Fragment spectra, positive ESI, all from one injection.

dict(spectrum=1, chargeState="1+", parentMz=197.1167, peaks={72.0804: 29, 107.0851: (59, "C8H11+ (loss of C3H6O3)"), 133.1008: (60, "C10H13+ (loss of CH2O2 + H2O)"), 135.1164: (236, "C10H15+ (loss of CH2O3)"), 137.0954: (29, "C9H13O+ (loss of C2H4O2)"), 151.1114: (33, "C10H15O+ (loss of CH2O2)"), 155.0700: (29, "C8H11O3+ (loss of C3H6)"), 161.0955: (110, "C11H13O+ (loss of 2 H2O)"), 179.1061: (612, "C11H15O2+ (loss of H2O)"), 197.1192: 999})
Assignment: [M+H]+ of C11H16O3, probably Loliolide, CC1(C)CC(O)CC2(C)OC(=O)C=C12. Class: Benzofurans. Estimated probability 0.82. Observed at 4.3 min.
Candidates for C11H16O3 [M+H]+, with the chance of each: Loliolide, CC1(C)CC(O)CC2(C)OC(=O)C=C12 (0.82) | none of these (0.18)

dict(spectrum=2, chargeState="1+", parentMz=458.3309, peaks={59.0497: (367, "C3H7O+"), 89.0592: (617, "C4H9O2+"), 103.0749: (999, "C5H11O2+"), 115.0749: (206, "C6H11O2+"), 117.0906: (214, "C6H13O2+"), 133.0856: (249, "C6H13O3+"), 147.1012: (702, "C7H15O3+"), 161.1169: (272, "C8H17O3+"), 242.1744: (179, "C13H24NO3+"), 396.2731: 211})
Assignment: Ion C21H48NO9+, likely [M+NH4]+ of C21H44O9; structure open. Class: Organooxygen compounds. Estimated probability 0.81. Observed at 5.4 min.

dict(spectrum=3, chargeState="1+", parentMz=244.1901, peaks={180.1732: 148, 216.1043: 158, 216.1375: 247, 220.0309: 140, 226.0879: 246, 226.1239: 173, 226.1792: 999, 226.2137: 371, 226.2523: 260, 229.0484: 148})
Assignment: Ion formula probably C13H26NO3+. Observed at 6.4 min.

dict(spectrum=4, chargeState="1+", parentMz=472.3469, peaks={59.0495: (547, "C3H7O+"), 87.0434: (206, "C4H7O2+"), 89.0593: (264, "C4H9O2+"), 101.0592: (395, "C5H9O2+"), 103.0748: (999, "C5H11O2+"), 117.0908: (565, "C6H13O2+"), 153.9827: 172, 161.1164: (301, "C8H17O3+"), 175.1324: (249, "C9H19O3+"), 338.1343: 263})
Assignment: Ion formula probably C22H50NO9+. This ion alone may not settle the call. Estimated probability 0.63. Observed at 5.9 min.

dict(spectrum=5, chargeState="1+", parentMz=389.2133, peaks={330.1082: 6, 343.2083: (15, "C16H32NaO6+ (loss of CH2O2)"), 389.2126: (999, "precursor")})
Assignment: Ion formula probably C17H34NaO8+. A better scan would help confirm this. Estimated probability 0.76. Observed at 5.5 min.

dict(spectrum=6, chargeState="1+", parentMz=397.2784, peaks={59.0488: (751, "C3H7O+"), 89.0592: (930, "C4H9O2+"), 101.0591: (182, "C5H9O2+"), 103.0749: (999, "C5H11O2+"), 107.0698: (79, "C4H11O3+"), 117.0905: (274, "C6H13O2+"), 147.1011: (710, "C7H15O3+"), 161.1165: (140, "C8H17O3+"), 205.1435: (59, "C10H21O4+ (loss of C9H20O4)"), 209.0786: 62})
Assignment: Ion C19H41O8+, likely [M+H]+ of C19H40O8; structure open. Class: Organooxygen compounds. Estimated probability 0.86. Observed at 5.4 min.

dict(spectrum=7, chargeState="1+", parentMz=251.1845, peaks={59.0488: (999, "C3H7O+ (loss of C9H20O4)"), 101.0956: (63, "C6H13O+ (loss of C6H14O4)"), 117.0905: (578, "C6H13O2+ (loss of C6H14O3)"), 175.1324: (68, "C9H19O3+ (loss of C3H8O2)"), 193.0833: 161, 205.0850: 47, 205.1216: 49, 233.0808: 75, 233.1157: 110, 234.1062: 99})
Assignment: [M+H]+ of C12H26O5; a weak lead is Tetrapropylene glycol, CC(O)COC(C)COC(C)COC(C)CO or something close to it. Class: Organooxygen compounds. Estimated probability 0.51. Observed at 4.1 min.
Candidates for C12H26O5 [M+H]+, with the chance of each: Tetrapropylene glycol, CC(O)COC(C)COC(C)COC(C)CO (0.26) | CC(O)COCC(C)OC(C)COCC(C)O (0.11) | none of these (0.63)

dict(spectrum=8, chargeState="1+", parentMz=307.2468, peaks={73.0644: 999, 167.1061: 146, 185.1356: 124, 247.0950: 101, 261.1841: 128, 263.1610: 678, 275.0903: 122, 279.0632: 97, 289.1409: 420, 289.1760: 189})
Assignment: By mass alone: 73.0644 C4H9O+. Observed at 5.4 min.

dict(spectrum=9, chargeState="1+", parentMz=340.2682, peaks={59.0468: 127, 59.0499: (374, "C3H7O+"), 101.0591: (165, "C5H9O2+"), 103.0748: (999, "C5H11O2+"), 117.0904: (516, "C6H13O2+"), 161.1166: (399, "C8H17O3+ (loss of C8H21NO3)"), 179.1267: (130, "C8H19O4+ (loss of C8H19NO2)"), 210.1482: 201, 237.1698: 125, 295.2106: (366, "C14H31O6+ (loss of C2H7N)")})
Assignment: Ion formula probably C16H38NO6+. Estimated probability 0.51. Observed at 4.4 min.

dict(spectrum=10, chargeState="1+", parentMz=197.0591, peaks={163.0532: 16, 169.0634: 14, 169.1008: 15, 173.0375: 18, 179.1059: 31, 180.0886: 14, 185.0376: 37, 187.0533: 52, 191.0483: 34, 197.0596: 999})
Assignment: Ion formula probably C13H9O2+. Possibly formed in the source. Observed at 5.4 min.

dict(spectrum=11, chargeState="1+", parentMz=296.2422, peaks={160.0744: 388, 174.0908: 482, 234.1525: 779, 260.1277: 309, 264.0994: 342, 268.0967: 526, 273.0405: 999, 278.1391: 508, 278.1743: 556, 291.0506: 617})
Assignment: Unassigned. Observed at 4.2 min.

dict(spectrum=12, chargeState="1+", parentMz=784.4880, peaks={87.0436: (210, "C4H7O2+"), 89.0592: (999, "C4H9O2+ (piece *CCOCCO)"), 107.0697: (81, "C4H11O3+ (piece *OCCOCCO)"), 131.0698: (69, "C6H11O3+"), 133.0854: (876, "C6H13O3+ (piece *CCOCCOCCO)"), 177.1115: (183, "C8H17O4+ (piece *CCOCCOCCOCCO)")})
Assignment: [M+NH4]+ of C34H70O18, probably HO-PEG17-OH, OCCOCCOCCOCCOCCOCCOCCOCCOCCOCCOCCOCCOCCOCCOCCOCCOCCO. Class: Organooxygen compounds. Estimated probability 0.87. Observed at 4.6 min.
Candidates for C34H70O18 [M+NH4]+, with the chance of each: HO-PEG17-OH, OCCOCCOCCOCCOCCOCCOCCOCCOCCOCCOCCOCCOCCOCCOCCOCCOCCO (0.87) | none of these (0.13)

dict(spectrum=13, chargeState="1+", parentMz=441.3041, peaks={59.0468: 245, 59.0498: (802, "C3H7O+"), 75.0436: (451, "C3H7O2+"), 89.0592: (979, "C4H9O2+"), 103.0749: (949, "C5H11O2+"), 115.0749: (463, "C6H11O2+"), 117.0906: (689, "C6H13O2+"), 133.0855: (999, "C6H13O3+"), 147.1010: (625, "C7H15O3+"), 173.1171: (274, "C9H17O3+")})
Assignment: Ion C21H45O9+, likely [M+H]+ of C21H44O9; structure open. Estimated probability 0.83. Observed at 5.5 min.

dict(spectrum=14, chargeState="1+", parentMz=726.4464, peaks={87.0436: (135, "C4H7O2+"), 89.0593: (781, "C4H9O2+"), 101.0592: (119, "C5H9O2+"), 107.0700: (61, "C4H11O3+"), 131.0698: (67, "C6H11O3+"), 133.0855: (999, "C6H13O3+"), 145.0860: (83, "C7H13O3+"), 177.1116: (236, "C8H17O4+")})
Assignment: Ion C31H68NO17+, likely [M+NH4]+ of C31H64O17; structure open. Class: Glycerolipids. Estimated probability 0.80. Observed at 4.2 min.
Candidates for C31H64O17 [M+NH4]+, with the chance of each: OCCOCCOCCOCCOCCOCCOCCOCC(O)COCCOCCOCCOCCOCCOCCOCCO (in silico) (0.07) | OCCOCCOCCOCCOCCOCCOCCOCCOCC(O)COCCOCCOCCOCCOCCOCCO (in silico) (0.03) | none of these (0.90)

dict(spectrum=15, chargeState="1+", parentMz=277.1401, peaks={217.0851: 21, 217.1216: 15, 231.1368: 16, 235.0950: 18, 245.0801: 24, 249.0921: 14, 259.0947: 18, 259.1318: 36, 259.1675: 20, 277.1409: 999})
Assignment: Composition C14H22NaO4+; not identified further. This ion alone may not settle the call. Observed at 6.1 min.

dict(spectrum=16, chargeState="1+", parentMz=412.3257, peaks={59.0466: 88, 59.0496: (429, "C3H7O+"), 99.0801: (67, "C6H11O+"), 115.0751: (70, "C6H11O2+"), 117.0905: (999, "C6H13O2+"), 135.1010: (73, "C6H15O3+"), 175.1321: (269, "C9H19O3+"), 227.0517: 58, 233.1751: 95, 367.2650: 85})
Assignment: Ion C20H46NO7+, likely [M+NH4]+ of C20H42O7; structure open. Class: Organooxygen compounds. Estimated probability 0.86. Observed at 5.7 min.
Candidates for C20H42O7 [M+NH4]+, with the chance of each: CCOC(C)COC(C)COC(C)COC(C)COC(C)COC(C)CO (0.34) | CCOCC(C)OCC(C)OCC(C)OCC(C)OCC(C)OCC(C)O (0.25) | none of these (0.41)

dict(spectrum=17, chargeState="1+", parentMz=740.4620, peaks={87.0438: (197, "C4H7O2+"), 89.0592: (991, "C4H9O2+ (piece *CCOCCO)"), 107.0694: (120, "C4H11O3+ (piece *OCCOCCO)"), 117.0904: (86, "C6H13O2+"), 131.0694: (99, "C6H11O3+"), 133.0854: (999, "C6H13O3+ (piece *CCOCCOCCO)"), 177.1110: (147, "C8H17O4+ (piece *CCOCCOCCOCCO)"), 479.8576: 62, 519.6654: 67, 534.3095: (65, "C22H48NO13+")})
Assignment: [M+NH4]+ of C32H66O17, probably HO-PEG16-OH, OCCOCCOCCOCCOCCOCCOCCOCCOCCOCCOCCOCCOCCOCCOCCOCCO. Class: Organooxygen compounds. Estimated probability 0.81. Observed at 4.6 min.
Candidates for C32H66O17 [M+NH4]+, with the chance of each: HO-PEG16-OH, OCCOCCOCCOCCOCCOCCOCCOCCOCCOCCOCCOCCOCCOCCOCCOCCO (0.81) | none of these (0.19)

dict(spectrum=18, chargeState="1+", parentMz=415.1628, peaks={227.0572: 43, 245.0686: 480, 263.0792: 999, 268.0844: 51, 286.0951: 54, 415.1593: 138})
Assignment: Likely metal adduct ion. Estimated probability 0.54. Observed at 4.6 min.

dict(spectrum=19, chargeState="1+", parentMz=337.2211, peaks={59.0496: (168, "C3H7O+"), 87.0437: (999, "C4H7O2+"), 117.0908: (89, "C6H13O2+"), 277.1414: 55, 305.1373: 56, 319.0960: 51, 319.1514: 42})
Assignment: Ion formula probably C16H33O7+. Estimated probability 0.61. Observed at 6.2 min.

dict(spectrum=20, chargeState="1+", parentMz=351.2364, peaks={101.0591: (999, "C5H9O2+")})
Assignment: Ion C17H35O7+, likely [M+H]+ of C17H34O7; structure open. Estimated probability 0.74. Observed at 6.5 min.

dict(spectrum=21, chargeState="1+", parentMz=828.5132, peaks={87.0435: (228, "C4H7O2+"), 89.0591: (999, "C4H9O2+ (piece *CCOCCO)"), 107.0696: (61, "C4H11O3+ (piece *OCCOCCO)"), 131.0697: (76, "C6H11O3+"), 133.0853: (891, "C6H13O3+ (piece *CCOCCOCCO)"), 177.1114: (166, "C8H17O4+ (piece *CCOCCOCCOCCO)")})
Assignment: [M+NH4]+ of C36H74O19, probably OCCOCCOCCOCCOCCOCCOCCOCCOCCOCCOCCOCCOCCOCCOCCOCCOCCOCCO. Class: Organooxygen compounds. Estimated probability 0.70. Observed at 4.7 min.
Candidates for C36H74O19 [M+NH4]+, with the chance of each: OCCOCCOCCOCCOCCOCCOCCOCCOCCOCCOCCOCCOCCOCCOCCOCCOCCOCCO (0.70) | none of these (0.30)

dict(spectrum=22, chargeState="1+", parentMz=814.4986, peaks={87.0435: (120, "C4H7O2+"), 89.0592: (725, "C4H9O2+"), 131.0693: (90, "C6H11O3+"), 133.0855: (999, "C6H13O3+"), 177.1121: (253, "C8H17O4+"), 221.1393: 55, 277.8229: 54, 291.7411: 52, 414.7652: 55, 707.2220: 59})
Assignment: Ion C35H76NO19+, likely [M+NH4]+ of C35H72O19; structure open. Estimated probability 0.86. Observed at 4.4 min.
Candidates for C35H72O19 [M+NH4]+, with the chance of each: OCCOCCOCCOCCOCCOCCOCCOCCOCCOCCOCCOCCOCCOCCOCCOCCOCC(O)CO (in silico) (0.08) | OCCOCCOCCOCCOCC(COCCOCCOCCO)(COCCOCCOCCOCCO)COCCOCCOCCOCCO (0.05) | none of these (0.87)

dict(spectrum=23, chargeState="1+", parentMz=207.1583, peaks={57.0701: (56, "C4H9+ (loss of C6H14O4)"), 83.0849: (71, "C6H11+ (loss of C4H12O4)"), 89.0591: (999, "C4H9O2+ (loss of C6H14O2)"), 101.0954: (162, "C6H13O+ (loss of C4H10O3)"), 107.0696: (103, "C4H11O3+ (loss of C6H12O)"), 133.0853: (286, "C6H13O3+ (loss of C4H10O)"), 145.1215: (65, "C8H17O2+ (loss of C2H6O2)"), 151.0957: (221, "C6H15O4+ (loss of C4H8)"), 165.0903: 86, 189.1266: 48})
Assignment: [M+H]+ of C10H22O4; best candidate, uncertain: Triethylene glycol monobutyl ether, CCCCOCCOCCOCCO. Class: Organooxygen compounds. Estimated probability 0.64. Observed at 4.8 min.
Candidates for C10H22O4 [M+H]+, with the chance of each: Triethylene glycol monobutyl ether, CCCCOCCOCCOCCO (0.64) | none of these (0.36)

dict(spectrum=24, chargeState="1+", parentMz=398.3098, peaks={59.0467: 100, 59.0496: (463, "C3H7O+"), 101.0592: (116, "C5H9O2+"), 103.0749: (999, "C5H11O2+"), 115.0748: (78, "C6H11O2+"), 117.0905: (651, "C6H13O2+"), 161.1168: (442, "C8H17O3+"), 175.1323: (139, "C9H19O3+"), 219.1580: 148, 353.2524: (128, "C17H37O7+ (loss of C2H7N)")})
Assignment: Ion C19H44NO7+, likely [M+NH4]+ of C19H40O7; structure open. Estimated probability 0.83. Observed at 5.1 min.

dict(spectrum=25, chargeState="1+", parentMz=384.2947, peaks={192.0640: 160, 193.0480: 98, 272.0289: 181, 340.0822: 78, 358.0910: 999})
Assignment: Ion formula probably C18H42NO7+. A better scan would help confirm this. Observed at 5.7 min.

dict(spectrum=26, chargeState="1+", parentMz=293.1950, peaks={101.0592: (999, "C5H9O2+ (loss of C9H20O4)"), 275.1613: 59})
Assignment: Ion formula probably C14H29O6+. A better scan would help confirm this. Estimated probability 0.74. Observed at 5.6 min.

dict(spectrum=27, chargeState="1+", parentMz=858.5245, peaks={87.0436: (113, "C4H7O2+"), 89.0591: (725, "C4H9O2+"), 101.0589: (84, "C5H9O2+"), 107.0695: (57, "C4H11O3+"), 131.0691: (62, "C6H11O3+"), 133.0854: (999, "C6H13O3+"), 145.0849: (53, "C7H13O3+"), 177.1114: (235, "C8H17O4+")})
Assignment: Ion formula probably C37H80NO20+. Estimated probability 0.69. Observed at 4.5 min.

dict(spectrum=28, chargeState="1+", parentMz=217.1326, peaks={105.0330: (999, "C7H5O+ (loss of C6H12N2)"), 217.1332: (610, "precursor")})
Assignment: Ion C13H17N2O+, likely [M+H]+ of C13H16N2O; structure open. Class: Benzene and substituted derivatives. Estimated probability 0.88. Observed at 5.3 min.
Candidates for C13H16N2O [M+H]+, with the chance of each: N-(3,4,5,6-tetrahydro-2H-azepin-7-yl)benzamide, O=C(NC1=NCCCCC1)c1ccccc1 (0.19) | N-(1-methylpiperidin-2-ylidene)benzamide, CN1CCCCC1=NC(=O)c1ccccc1 (0.04) | none of these (0.77)

dict(spectrum=29, chargeState="1+", parentMz=338.2526, peaks={73.0279: (67, "C3H5O2+"), 101.0591: (999, "C5H9O2+"), 115.0749: (82, "C6H11O2+")})
Assignment: Ion formula probably C16H36NO6+. Estimated probability 0.57. Observed at 5.6 min.

dict(spectrum=30, chargeState="1+", parentMz=442.3364, peaks={59.0488: (679, "C3H7O+"), 73.0280: (112, "C3H5O2+"), 87.0436: (138, "C4H7O2+"), 89.0591: (52, "C4H9O2+ (piece *COC(C)CO)"), 101.0590: (90, "C5H9O2+"), 103.0749: (151, "C5H11O2+ (piece *C(C)OCC(C)O)"), 115.0750: (72, "C6H11O2+"), 117.0905: (999, "C6H13O2+"), 175.1322: (257, "C9H19O3+"), 233.1789: 67})
Assignment: [M+NH4]+ of C21H44O8, probably PPG (7), CC(O)COC(C)COC(C)COC(C)COC(C)COC(C)COC(C)CO. Class: Organooxygen compounds. Estimated probability 0.83. Observed at 6.4 min.
Candidates for C21H44O8 [M+NH4]+, with the chance of each: PPG (7), CC(O)COC(C)COC(C)COC(C)COC(C)COC(C)COC(C)CO (0.83) | CC(O)COCC(C)OCC(C)OCC(C)OCC(C)OCC(C)OCC(C)O (0.03) | none of these (0.14)

dict(spectrum=31, chargeState="1+", parentMz=696.4359, peaks={87.0436: (154, "C4H7O2+"), 89.0592: (999, "C4H9O2+ (piece *CCOCCO)"), 107.0698: (70, "C4H11O3+ (piece *OCCOCCO)"), 131.0699: (68, "C6H11O3+"), 133.0854: (908, "C6H13O3+ (piece *CCOCCOCCO)"), 177.1116: (182, "C8H17O4+ (piece *CCOCCOCCOCCO)")})
Assignment: [M+NH4]+ of C30H62O16, probably HO-PEG15-OH, OCCOCCOCCOCCOCCOCCOCCOCCOCCOCCOCCOCCOCCOCCOCCO. Class: Organooxygen compounds. Estimated probability 0.89. Observed at 4.4 min.
Candidates for C30H62O16 [M+NH4]+, with the chance of each: HO-PEG15-OH, OCCOCCOCCOCCOCCOCCOCCOCCOCCOCCOCCOCCOCCOCCOCCO (0.89) | none of these (0.11)

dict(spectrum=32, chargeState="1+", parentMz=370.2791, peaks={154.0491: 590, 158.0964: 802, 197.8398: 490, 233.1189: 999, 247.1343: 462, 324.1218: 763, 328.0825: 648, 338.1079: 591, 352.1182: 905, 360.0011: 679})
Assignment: Ion formula probably C17H40NO7+. This ion alone may not settle the call. Observed at 5.2 min.

dict(spectrum=33, chargeState="1+", parentMz=352.2685, peaks={97.0646: (107, "C6H9O+"), 115.0748: (999, "C6H11O2+"), 117.0905: (130, "C6H13O2+"), 121.0642: (79, "C8H9O+"), 232.0965: 69, 232.1320: 104, 289.1308: 86, 294.2161: 70, 316.1973: 240, 334.1705: 72})
Assignment: Ion formula probably C17H38NO6+. Estimated probability 0.57. Observed at 5.1 min.

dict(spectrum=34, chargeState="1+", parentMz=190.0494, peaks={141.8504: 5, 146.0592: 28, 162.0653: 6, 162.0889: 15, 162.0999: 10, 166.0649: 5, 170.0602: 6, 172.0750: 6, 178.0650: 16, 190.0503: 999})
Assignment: Composition C10H8NO3+; not identified further. A better scan would help confirm this. Observed at 4.9 min.

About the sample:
Source given for the study: environmental samples
MS platform: LTQ Orbitrap Elite
This injection: material: sea spray aerosol on filter
Title: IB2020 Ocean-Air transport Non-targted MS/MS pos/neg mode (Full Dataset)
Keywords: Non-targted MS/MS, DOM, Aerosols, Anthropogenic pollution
